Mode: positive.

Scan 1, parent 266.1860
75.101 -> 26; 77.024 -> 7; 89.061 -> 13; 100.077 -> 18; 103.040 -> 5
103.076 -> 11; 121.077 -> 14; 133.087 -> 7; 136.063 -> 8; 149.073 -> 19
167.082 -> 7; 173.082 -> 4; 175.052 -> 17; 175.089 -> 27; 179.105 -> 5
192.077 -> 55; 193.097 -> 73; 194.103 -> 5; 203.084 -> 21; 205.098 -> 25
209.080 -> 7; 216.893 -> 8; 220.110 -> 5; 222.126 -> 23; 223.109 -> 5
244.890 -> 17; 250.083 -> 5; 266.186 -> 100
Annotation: Ion formula C14H24N3O2+; adduct and structure open. This scan alone may not settle the call. Retention time: 1.9 min.

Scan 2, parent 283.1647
87.045 -> 2; 89.060 -> 27; 103.076 -> 3; 106.066 -> 6 (C7H8N+); 117.091 -> 9 (C6H13O2+)
121.077 -> 2; 123.092 -> 11 (C7H11N2+); 124.077 -> 4 (C7H10NO+); 133.086 -> 13; 135.103 -> 5 (C6H15O3+)
149.071 -> 100 (C8H9N2O+); 150.074 -> 10; 151.088 -> 7 (C8H11N2O+); 163.125 -> 5; 166.075 -> 3
167.081 -> 67 (C8H11N2O2+); 168.086 -> 6; 177.114 -> 6; 207.112 -> 37 (C11H15N2O2+ (C3H8O2 lost)); 208.116 -> 8
214.061 -> 6; 237.137 -> 2; 239.151 -> 5; 283.168 -> 7 (C14H23N2O4+ (precursor))
Annotation: Best ion formula, uncertain: C14H23N2O4+. Estimated probability 0.53. Retention time: 1.9 min.

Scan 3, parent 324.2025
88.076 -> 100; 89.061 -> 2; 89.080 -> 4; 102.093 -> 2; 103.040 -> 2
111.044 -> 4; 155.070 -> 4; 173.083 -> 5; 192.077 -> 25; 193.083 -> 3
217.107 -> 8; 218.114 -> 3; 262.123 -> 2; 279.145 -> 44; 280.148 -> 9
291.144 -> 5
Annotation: Precursor loses C2H7N to 279.145. Small ions: 88.076 C4H10NO+. Tentative formulas, best first: C14H30NO7+ (score 0.28, explains 63%). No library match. Retention time: 2.0 min.

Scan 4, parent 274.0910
84.961 -> 1; 87.045 -> 1; 88.077 -> 2; 119.003 -> 3; 123.118 -> 2
125.107 -> 8 (C7H13N2+); 126.091 -> 15 (C7H12NO+); 149.073 -> 6 (C8H9N2O+); 155.071 -> 1; 163.028 -> 16
164.032 -> 2; 181.041 -> 2; 188.079 -> 43; 189.085 -> 2; 214.058 -> 63 (C9H9N3NaO2+ (CH4N2O lost))
215.064 -> 7; 231.085 -> 36 (C9H12N4NaO2+ (HNCO lost)); 232.091 -> 6; 232.930 -> 2; 250.940 -> 2
256.146 -> 2; 257.064 -> 51 (C10H10N4NaO3+ (NH3 lost)); 258.068 -> 8; 274.091 -> 100 (C10H13N5NaO3+ (precursor))
Annotation: Best ion formula, uncertain: C10H13N5NaO3+. Estimated probability 0.59. Retention time: 2.0 min.

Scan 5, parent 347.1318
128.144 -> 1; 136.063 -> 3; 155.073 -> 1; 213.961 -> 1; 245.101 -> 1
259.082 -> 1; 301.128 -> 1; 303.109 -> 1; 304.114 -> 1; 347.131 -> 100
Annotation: Precursor loses CH2O2 to 301.128. Small ions: 128.144 C8H18N+. No confident formula. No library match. Retention time: 2.0 min.

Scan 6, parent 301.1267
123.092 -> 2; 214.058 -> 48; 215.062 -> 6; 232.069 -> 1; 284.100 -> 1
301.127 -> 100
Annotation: Tentatively O=C(CCCCC(=O)OCCOCCO)OCCO or a related isomer (C12H22O7, [M+Na]+). Another ion of the same compound would help confirm this. Estimated probability 0.51. Retention time: 2.0 min.

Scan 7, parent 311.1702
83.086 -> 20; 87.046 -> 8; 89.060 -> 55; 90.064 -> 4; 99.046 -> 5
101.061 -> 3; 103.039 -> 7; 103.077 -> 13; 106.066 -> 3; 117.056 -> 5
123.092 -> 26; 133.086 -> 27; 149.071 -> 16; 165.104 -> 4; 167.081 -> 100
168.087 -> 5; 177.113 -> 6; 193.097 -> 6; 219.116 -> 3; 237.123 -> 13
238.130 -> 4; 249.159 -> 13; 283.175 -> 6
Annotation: Best ion formula, uncertain: C13H27O8+. Much of the strong signal is not assigned to this ion. Retention time: 2.0 min.

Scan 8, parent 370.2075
87.045 -> 8 (C4H7O2+); 89.060 -> 100 (C4H9O2+); 99.046 -> 8 (C5H7O2+); 103.040 -> 6 (C4H7O3+); 103.077 -> 3
123.093 -> 2; 131.072 -> 2; 133.086 -> 60; 177.112 -> 15 (C8H17O4+); 327.206 -> 3
Annotation: Best ion formula, uncertain: C15H32NO9+. Estimated probability 0.55. Retention time: 2.0 min.

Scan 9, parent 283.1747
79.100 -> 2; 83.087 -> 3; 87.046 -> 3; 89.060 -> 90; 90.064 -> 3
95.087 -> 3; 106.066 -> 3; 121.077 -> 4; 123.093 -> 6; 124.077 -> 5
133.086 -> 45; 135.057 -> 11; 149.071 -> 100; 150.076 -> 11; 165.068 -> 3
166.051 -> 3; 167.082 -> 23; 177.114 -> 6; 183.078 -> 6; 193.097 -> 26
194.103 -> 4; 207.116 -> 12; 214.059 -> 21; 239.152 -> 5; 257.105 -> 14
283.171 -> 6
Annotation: Ion formula C12H27O7+; adduct and structure open. Much of the strong signal is not assigned to this ion. Retention time: 2.0 min.

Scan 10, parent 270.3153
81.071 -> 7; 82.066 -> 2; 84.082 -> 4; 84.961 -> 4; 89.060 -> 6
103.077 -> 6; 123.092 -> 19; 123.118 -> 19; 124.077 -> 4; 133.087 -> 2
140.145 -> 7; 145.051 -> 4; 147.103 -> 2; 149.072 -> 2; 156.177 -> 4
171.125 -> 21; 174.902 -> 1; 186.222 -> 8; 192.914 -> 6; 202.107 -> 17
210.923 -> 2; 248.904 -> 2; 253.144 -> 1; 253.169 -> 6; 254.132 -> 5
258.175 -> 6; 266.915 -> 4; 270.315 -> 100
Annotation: Best ion formula, uncertain: C18H40N+. This scan alone may not settle the call. Retention time: 2.0 min.

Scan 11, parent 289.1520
111.046 -> 1; 114.092 -> 6 (C6H12NO+); 141.090 -> 1; 143.095 -> 2; 145.074 -> 47 (C7H10N2Na+)
146.077 -> 4; 155.072 -> 1; 158.117 -> 11 (C8H16NO2+); 159.122 -> 1; 179.003 -> 2
189.063 -> 16 (C8H10N2NaO2+); 190.068 -> 1; 202.111 -> 2; 289.152 -> 100 (C14H22N2NaO3+ (precursor))
Annotation: Best ion formula, uncertain: C14H22N2NaO3+. Estimated probability 0.69. Retention time: 2.0 min.

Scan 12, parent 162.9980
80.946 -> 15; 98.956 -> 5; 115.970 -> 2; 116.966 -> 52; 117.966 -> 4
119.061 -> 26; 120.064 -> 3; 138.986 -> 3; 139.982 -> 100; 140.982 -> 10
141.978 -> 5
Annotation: Reads as inorganic or metal-containing ion. Estimated probability 0.80. Retention time: 2.0 min.

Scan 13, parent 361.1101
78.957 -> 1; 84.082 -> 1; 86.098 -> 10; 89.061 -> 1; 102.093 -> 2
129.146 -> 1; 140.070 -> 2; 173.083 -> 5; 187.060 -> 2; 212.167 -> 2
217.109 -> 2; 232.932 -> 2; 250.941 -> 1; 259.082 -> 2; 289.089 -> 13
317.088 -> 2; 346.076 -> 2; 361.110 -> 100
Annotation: Small ions: 102.093 C5H12NO+, 89.061 C4H9O2+, 86.098 C5H12N+, 84.082 C5H10N+. Commonly read as 86.098 (leucine or isoleucine immonium), though other structures fit. No confident formula. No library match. Retention time: 2.1 min.

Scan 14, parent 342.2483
87.045 -> 9 (C4H7O2+); 89.060 -> 64 (C4H9O2+); 90.063 -> 3; 103.039 -> 21 (C4H7O3+); 103.076 -> 93 (C5H11O2+)
104.079 -> 6; 107.071 -> 3; 117.055 -> 6 (C5H9O3+); 131.070 -> 2; 133.086 -> 63
134.089 -> 4; 147.102 -> 39 (C7H15O3+); 148.105 -> 3; 149.071 -> 9; 163.096 -> 2
175.061 -> 3; 177.112 -> 17 (C8H17O4+); 191.092 -> 3; 192.077 -> 4; 193.097 -> 5
195.123 -> 3; 209.138 -> 4; 253.165 -> 3; 255.134 -> 4; 297.190 -> 100 (C13H29O7+ (C2H7N lost))
298.194 -> 16; 307.139 -> 3; 342.248 -> 38 (C15H36NO7+ (precursor))
Annotation: Ion C15H36NO7+, likely [M+NH4]+ of C15H32O7; structure open. This scan alone may not settle the call. Estimated probability 0.76. Retention time: 2.1 min.

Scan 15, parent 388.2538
87.045 -> 4 (C4H7O2+); 89.060 -> 100 (C4H9O2+); 90.063 -> 5; 107.071 -> 2; 111.044 -> 4 (C6H7O2+)
133.086 -> 71; 134.089 -> 5; 151.086 -> 2; 155.070 -> 28; 173.081 -> 9 (C8H13O4+)
177.112 -> 22 (C8H17O4+); 178.115 -> 3; 217.107 -> 5; 221.138 -> 2; 283.175 -> 3
327.200 -> 4; 371.227 -> 24 (C16H35O9+ (NH3 lost)); 372.231 -> 5
Annotation: [M+NH4]+ of C16H34O9; best candidate, uncertain: Octaethylene glycol, OCCOCCOCCOCCOCCOCCOCCOCCO. Estimated probability 0.54. Retention time: 2.1 min.
Chance of each structure for C16H34O9 [M+NH4]+: Octaethylene glycol, OCCOCCOCCOCCOCCOCCOCCOCCO 54% | other 46%

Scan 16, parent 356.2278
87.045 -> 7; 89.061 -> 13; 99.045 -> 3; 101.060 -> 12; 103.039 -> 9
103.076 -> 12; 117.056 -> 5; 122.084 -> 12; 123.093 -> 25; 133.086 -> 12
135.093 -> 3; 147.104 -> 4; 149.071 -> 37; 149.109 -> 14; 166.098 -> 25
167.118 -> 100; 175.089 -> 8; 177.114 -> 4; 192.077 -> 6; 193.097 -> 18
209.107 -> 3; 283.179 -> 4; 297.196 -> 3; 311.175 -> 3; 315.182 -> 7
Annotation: Small ions: 123.093 C7H11N2+, 103.039 C4H7O3+, 89.061 C4H9O2+, 87.045 C4H7O2+. No confident formula. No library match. Retention time: 2.1 min.

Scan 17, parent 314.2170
89.060 -> 30 (C4H9O2+); 103.076 -> 46 (C5H11O2+); 104.079 -> 3; 106.065 -> 4; 108.068 -> 4
123.092 -> 100; 124.095 -> 8; 133.086 -> 21; 147.101 -> 13 (C7H15O3+); 149.071 -> 21
150.075 -> 2; 166.097 -> 5; 167.118 -> 5; 177.112 -> 5; 192.077 -> 2
193.097 -> 4; 271.155 -> 2; 297.190 -> 21 (C13H29O7+ (NH3 lost)); 298.194 -> 4
Annotation: Ion formula C13H32NO7+; adduct and structure open. Estimated probability 0.98. Retention time: 2.1 min.

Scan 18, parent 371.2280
83.051 -> 2; 87.045 -> 10 (C4H7O2+); 89.060 -> 100 (C4H9O2+ from *CCOCCO); 90.065 -> 3; 99.044 -> 46 (C5H7O2+)
101.061 -> 3; 103.040 -> 5 (C4H7O3+); 103.077 -> 10 (C5H11O2+); 107.072 -> 4; 113.061 -> 3
117.056 -> 14 (C5H9O3+); 123.093 -> 11; 130.160 -> 3; 133.086 -> 57; 133.907 -> 2
134.092 -> 2; 143.096 -> 2; 149.072 -> 4; 156.047 -> 2; 161.083 -> 2
177.112 -> 16 (C8H17O4+ from *CCOCCOCCOCCO); 181.100 -> 3; 237.127 -> 3; 303.285 -> 2; 322.900 -> 2
371.224 -> 20 (C16H35O9+ (precursor))
Annotation: [M+H]+ of C16H34O9, probably Octaethylene glycol, OCCOCCOCCOCCOCCOCCOCCOCCO. Class: Organooxygen compounds. Estimated probability 0.88. Retention time: 2.1 min.
Chance of each structure for C16H34O9 [M+H]+: Octaethylene glycol, OCCOCCOCCOCCOCCOCCOCCOCCO 88% | other 12%

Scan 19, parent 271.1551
84.961 -> 3; 106.067 -> 5 (C7H8N+); 108.070 -> 5; 123.092 -> 100 (C7H11N2+); 123.118 -> 6 (C9H15+)
124.077 -> 5 (C7H10NO+); 124.095 -> 9; 149.071 -> 7 (C8H9N2O+); 156.175 -> 5; 163.030 -> 5
186.224 -> 4; 192.913 -> 4; 210.925 -> 4; 220.909 -> 3; 248.903 -> 2
254.133 -> 3; 256.148 -> 14; 271.156 -> 11 (C15H19N4O+ (precursor))
Annotation: Best ion formula, uncertain: C15H19N4O+. Estimated probability 0.54. Retention time: 2.1 min.
Chance of each structure for C15H18N4O [M+H]+: 1,3-bis(5-amino-2-methylphenyl)urea, Cc1ccc(N)cc1NC(=O)Nc1cc(N)ccc1C 23% | 1,3-bis(3-amino-4-methylphenyl)urea, Cc1ccc(NC(=O)Nc2ccc(C)c(N)c2)cc1N 7% | other 70%

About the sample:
Organism or sample type: Homo sapiens
MS platform: Q Exactive
Preparation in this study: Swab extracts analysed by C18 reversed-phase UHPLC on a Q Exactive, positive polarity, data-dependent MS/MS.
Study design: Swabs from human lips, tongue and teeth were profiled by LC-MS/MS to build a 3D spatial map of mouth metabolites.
Method: C18 RP-UHPLC, Q Exactive, positive mode
Material: mouth swab
Dataset: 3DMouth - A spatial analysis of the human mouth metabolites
